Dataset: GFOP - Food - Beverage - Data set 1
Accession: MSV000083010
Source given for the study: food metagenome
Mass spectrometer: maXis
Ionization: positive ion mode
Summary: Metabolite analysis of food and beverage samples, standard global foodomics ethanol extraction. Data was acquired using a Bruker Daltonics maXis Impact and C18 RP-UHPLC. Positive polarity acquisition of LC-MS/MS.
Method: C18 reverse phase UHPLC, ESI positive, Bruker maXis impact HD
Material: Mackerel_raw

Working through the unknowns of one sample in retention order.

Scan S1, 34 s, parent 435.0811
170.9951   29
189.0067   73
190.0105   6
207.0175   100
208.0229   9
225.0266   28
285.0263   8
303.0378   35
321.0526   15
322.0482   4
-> Reads as metal adduct ion. Confidence 0.71.

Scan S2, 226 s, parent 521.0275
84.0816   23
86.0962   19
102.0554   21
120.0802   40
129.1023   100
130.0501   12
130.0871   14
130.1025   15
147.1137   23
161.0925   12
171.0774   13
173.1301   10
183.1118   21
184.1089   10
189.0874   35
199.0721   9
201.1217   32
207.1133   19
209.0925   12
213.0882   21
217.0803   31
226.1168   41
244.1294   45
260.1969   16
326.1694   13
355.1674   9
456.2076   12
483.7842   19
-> Small ions: 161.0925 C6H13N2O3+, 130.0871 C6H12NO2+, 130.0501 C5H8NO3+, 129.1023 C6H13N2O+, 120.0802 C8H10N+, 102.0554 C4H8NO2+, 86.0962 C5H12N+, 84.0816 C5H10N+. No formula scored well. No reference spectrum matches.

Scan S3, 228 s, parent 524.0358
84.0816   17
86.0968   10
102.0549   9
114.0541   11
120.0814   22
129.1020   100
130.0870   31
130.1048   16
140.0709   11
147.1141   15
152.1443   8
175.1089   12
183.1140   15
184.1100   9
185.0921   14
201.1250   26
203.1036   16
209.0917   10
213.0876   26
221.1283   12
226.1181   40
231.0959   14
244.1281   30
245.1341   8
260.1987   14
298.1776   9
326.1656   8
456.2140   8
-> Small ions: 152.1443 C10H18N+, 140.0709 C7H10NO2+, 130.0870 C6H12NO2+, 120.0814 C8H10N+, 102.0549 C4H8NO2+, 86.0968 C5H12N+. No formula scored well. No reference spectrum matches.

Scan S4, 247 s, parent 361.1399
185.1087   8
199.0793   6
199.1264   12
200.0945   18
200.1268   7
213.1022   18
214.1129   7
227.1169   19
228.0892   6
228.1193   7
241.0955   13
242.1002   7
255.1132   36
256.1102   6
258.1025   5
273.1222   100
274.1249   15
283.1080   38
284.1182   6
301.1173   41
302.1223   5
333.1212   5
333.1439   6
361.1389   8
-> Likely formula C18H20N2O6 ([M+H]+, ion C18H21N2O6+). Confidence 0.94.
Structure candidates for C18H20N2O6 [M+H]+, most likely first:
- CC1=C(CCC(=O)O)C(=Cc2[nH]c(C=O)c(C)c2CCC(=O)O)NC1=O (in silico), p=9%
- Cc1c(-c2[nH]c(C=O)c(CCC(=O)O)c2C)[nH]c(C=O)c1CCC(=O)O (in silico), p=3%
- Cc1c(C=O)[nH]c(-c2[nH]c(C=O)c(C)c2CCC(=O)O)c1CCC(=O)O (in silico), p=3%
- none of these, p=85%
Assigned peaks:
- m/z 200.0945 C12H12N2O+•
- m/z 213.1022 C13H13N2O+
- m/z 241.0955 C11H15NO5+•
- m/z 255.1132 C15H15N2O2+
- m/z 283.1080 C16H15N2O3+ loss of C2H6O3
- m/z 301.1173 C16H17N2O4+ loss of C2H4O2
- m/z 333.1439 C17H21N2O5+ loss of CO
- m/z 361.1389 C18H21N2O6+ precursor

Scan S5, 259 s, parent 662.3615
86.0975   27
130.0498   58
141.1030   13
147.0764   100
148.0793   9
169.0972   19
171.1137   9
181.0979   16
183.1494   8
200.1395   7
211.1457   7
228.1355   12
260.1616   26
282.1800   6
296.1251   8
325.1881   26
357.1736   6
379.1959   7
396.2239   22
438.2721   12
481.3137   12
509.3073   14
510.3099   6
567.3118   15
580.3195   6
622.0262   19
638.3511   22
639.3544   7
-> Small ions: 147.0764 C5H11N2O3+, 141.1030 C7H13N2O+, 130.0498 C5H8NO3+. No formula scored well. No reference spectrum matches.

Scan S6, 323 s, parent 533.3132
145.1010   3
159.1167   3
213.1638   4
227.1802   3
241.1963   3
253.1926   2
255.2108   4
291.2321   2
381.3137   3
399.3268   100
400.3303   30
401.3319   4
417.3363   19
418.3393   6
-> The ion is C27H49O8S+.

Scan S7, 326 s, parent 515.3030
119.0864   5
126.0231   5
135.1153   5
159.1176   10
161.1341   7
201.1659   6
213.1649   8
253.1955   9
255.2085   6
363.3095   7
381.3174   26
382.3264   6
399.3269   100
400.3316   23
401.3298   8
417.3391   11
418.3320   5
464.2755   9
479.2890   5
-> Best ion formula, uncertain: C27H47O7S+. Another ion of the same compound would help confirm this.

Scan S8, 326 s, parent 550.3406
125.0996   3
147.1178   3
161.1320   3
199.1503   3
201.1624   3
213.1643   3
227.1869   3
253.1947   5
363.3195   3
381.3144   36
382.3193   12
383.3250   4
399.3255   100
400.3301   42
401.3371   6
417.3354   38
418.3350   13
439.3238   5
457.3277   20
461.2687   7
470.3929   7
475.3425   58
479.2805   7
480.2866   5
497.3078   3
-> The ion is C27H52NO8S+. Another ion of the same compound would help confirm this.

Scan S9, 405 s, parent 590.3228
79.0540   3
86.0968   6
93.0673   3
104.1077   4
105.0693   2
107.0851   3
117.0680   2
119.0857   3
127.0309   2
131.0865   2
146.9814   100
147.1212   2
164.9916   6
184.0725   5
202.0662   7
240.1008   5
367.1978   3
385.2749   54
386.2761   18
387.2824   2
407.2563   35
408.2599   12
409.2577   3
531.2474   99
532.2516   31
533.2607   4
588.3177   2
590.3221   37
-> A weak lead: LPC 22:6, C30H50NO7P, [M+Na]+. Confidence 0.67.
Assigned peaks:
- m/z 86.0968 C5H12N+
- m/z 104.1077 C5H14NO+
- m/z 146.9814 C2H5NaO4P+
- m/z 164.9916 C2H7NaO5P+
- m/z 202.0662 C15H8N+
- m/z 385.2749 C25H37O3+
- m/z 531.2474 C27H41NaO7P+ loss of C3H9N

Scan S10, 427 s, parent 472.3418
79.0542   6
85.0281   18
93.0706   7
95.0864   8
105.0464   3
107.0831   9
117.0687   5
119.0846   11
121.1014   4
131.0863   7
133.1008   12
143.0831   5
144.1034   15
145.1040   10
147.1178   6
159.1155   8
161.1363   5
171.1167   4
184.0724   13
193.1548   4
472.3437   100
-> Small ions: 171.1167 C13H15+, 133.1008 C10H13+, 131.0863 C10H11+, 121.1014 C9H13+, 95.0864 C7H11+, 93.0706 C7H9+, 85.0281 C4H5O2+, 79.0542 C6H7+. No formula scored well. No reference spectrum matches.

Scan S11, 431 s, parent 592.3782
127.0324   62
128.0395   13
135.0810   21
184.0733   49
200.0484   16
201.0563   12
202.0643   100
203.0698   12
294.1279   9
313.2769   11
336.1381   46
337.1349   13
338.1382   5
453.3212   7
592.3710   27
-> Small ions: 135.0810 C9H11O+. Formula candidates: C32H54N3O5S+ 0.13. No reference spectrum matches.

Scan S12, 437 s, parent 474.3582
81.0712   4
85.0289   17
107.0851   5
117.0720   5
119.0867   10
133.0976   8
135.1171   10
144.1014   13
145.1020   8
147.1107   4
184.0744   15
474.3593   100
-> Small ions: 145.1020 C11H13+, 135.1171 C10H15+, 133.0976 C5H13N2O2+, 107.0851 C8H11+, 85.0289 C4H5O2+. No formula scored well. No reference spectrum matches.

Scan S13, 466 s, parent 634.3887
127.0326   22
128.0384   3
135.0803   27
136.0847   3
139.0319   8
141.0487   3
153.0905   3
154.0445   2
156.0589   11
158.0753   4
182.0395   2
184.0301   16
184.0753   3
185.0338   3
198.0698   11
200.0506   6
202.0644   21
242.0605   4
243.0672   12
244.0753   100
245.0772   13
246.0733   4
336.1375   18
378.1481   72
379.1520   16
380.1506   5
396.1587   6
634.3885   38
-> Formula candidates: C34H56N3O6S+ 0.13. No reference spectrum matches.

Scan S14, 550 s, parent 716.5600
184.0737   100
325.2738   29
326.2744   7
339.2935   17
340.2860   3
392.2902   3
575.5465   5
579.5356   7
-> Best ion formula, uncertain: C40H79NO7P+. Class: Glycerophospholipids. Confidence 0.88.
Assigned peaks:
- m/z 325.2738 C20H37O3+
- m/z 339.2935 C24H37N+•
- m/z 579.5356 C37H71O4+

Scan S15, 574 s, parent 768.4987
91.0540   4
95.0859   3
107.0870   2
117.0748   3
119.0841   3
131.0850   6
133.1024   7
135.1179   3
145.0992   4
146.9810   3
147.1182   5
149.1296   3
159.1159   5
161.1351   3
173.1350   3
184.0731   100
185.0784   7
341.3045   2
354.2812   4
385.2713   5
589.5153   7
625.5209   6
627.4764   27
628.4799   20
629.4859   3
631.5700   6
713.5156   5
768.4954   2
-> Best ion formula, uncertain: C45H71NO7P+. Confidence 0.60.
Assigned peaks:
- m/z 91.0540 C7H7+
- m/z 131.0850 C10H11+
- m/z 385.2713 C18H42O6P+
- m/z 625.5209 C41H69O4+
- m/z 768.4954 C45H71NO7P+ precursor

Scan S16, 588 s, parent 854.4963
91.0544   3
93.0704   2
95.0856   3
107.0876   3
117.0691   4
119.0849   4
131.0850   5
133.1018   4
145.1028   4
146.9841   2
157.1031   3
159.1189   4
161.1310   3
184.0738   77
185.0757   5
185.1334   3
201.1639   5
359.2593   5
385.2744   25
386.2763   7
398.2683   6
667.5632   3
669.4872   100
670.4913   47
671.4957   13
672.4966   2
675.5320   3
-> The ion is C48H73NO10P+.

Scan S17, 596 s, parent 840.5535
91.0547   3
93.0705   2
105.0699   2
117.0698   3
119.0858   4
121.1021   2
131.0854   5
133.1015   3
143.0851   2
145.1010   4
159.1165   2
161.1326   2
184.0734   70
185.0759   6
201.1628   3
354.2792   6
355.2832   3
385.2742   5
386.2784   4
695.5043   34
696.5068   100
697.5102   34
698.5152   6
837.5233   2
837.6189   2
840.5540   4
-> Best ion formula, uncertain: C49H79NO8P+. Confidence 0.66.
Assigned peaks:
- m/z 131.0854 C10H11+
- m/z 354.2792 C24H36NO+
- m/z 385.2742 C25H37O3+
- m/z 840.5540 C49H79NO8P+ precursor

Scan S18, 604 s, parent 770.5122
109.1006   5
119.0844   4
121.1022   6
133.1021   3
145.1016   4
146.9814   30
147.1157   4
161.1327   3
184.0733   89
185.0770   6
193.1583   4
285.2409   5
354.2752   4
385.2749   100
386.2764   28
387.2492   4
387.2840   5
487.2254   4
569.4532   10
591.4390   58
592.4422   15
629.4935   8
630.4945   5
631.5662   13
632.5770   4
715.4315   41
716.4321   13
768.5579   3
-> Best ion formula, uncertain: C45H73NO7P+. Class: Glycerophospholipids. Confidence 0.86.
Assigned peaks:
- m/z 109.1006 C8H13+
- m/z 121.1022 C9H13+
- m/z 145.1016 C11H13+
- m/z 385.2749 C25H37O3+
- m/z 487.2254 C27H36O6P+
- m/z 629.4935 C43H65O3+

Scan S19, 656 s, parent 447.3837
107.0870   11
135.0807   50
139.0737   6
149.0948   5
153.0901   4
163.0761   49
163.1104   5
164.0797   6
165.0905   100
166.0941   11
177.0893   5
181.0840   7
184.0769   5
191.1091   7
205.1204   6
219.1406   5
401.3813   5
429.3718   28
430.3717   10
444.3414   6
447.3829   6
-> Best ion formula, uncertain: C29H51O3+. Another ion of the same compound would help confirm this. Confidence 0.79.
Assigned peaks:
- m/z 135.0807 C9H11O+
- m/z 163.0761 C10H11O2+
- m/z 165.0905 C10H13O2+
- m/z 429.3718 C29H49O2+ loss of H2O
- m/z 447.3829 C29H51O3+ precursor
